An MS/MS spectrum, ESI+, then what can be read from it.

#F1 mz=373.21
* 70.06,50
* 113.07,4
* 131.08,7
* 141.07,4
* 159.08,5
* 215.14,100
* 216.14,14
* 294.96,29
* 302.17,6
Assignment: Tentative composition C16H29N4O6+. It comes off at 1.8 min.
Ranked candidates for C16H28N4O6 [M+H]+: 0.05 CCCC(NC(=O)C1CCCN1C(=O)C(C)NC(=O)C(N)CO)C(=O)O (in silico) | 0.03 CC(N)C(=O)NC(CO)C(=O)N1CCCC1C(=O)NC(C(=O)O)C(C)C (in silico) | 0.03 CC(NC(=O)C(N)CO)C(=O)N1CCCC1C(=O)NC(C(=O)O)C(C)C (in silico) | 0.03 CC(C)C(NC(=O)C1CCCN1C(=O)C(NC(=O)CN)C(C)O)C(=O)O (in silico) | 0.86 other

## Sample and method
Instrument: Maxis II HD Bruker q-TOF
Preparation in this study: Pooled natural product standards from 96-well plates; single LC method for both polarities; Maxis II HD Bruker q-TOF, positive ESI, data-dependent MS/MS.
Run type: standard
Project: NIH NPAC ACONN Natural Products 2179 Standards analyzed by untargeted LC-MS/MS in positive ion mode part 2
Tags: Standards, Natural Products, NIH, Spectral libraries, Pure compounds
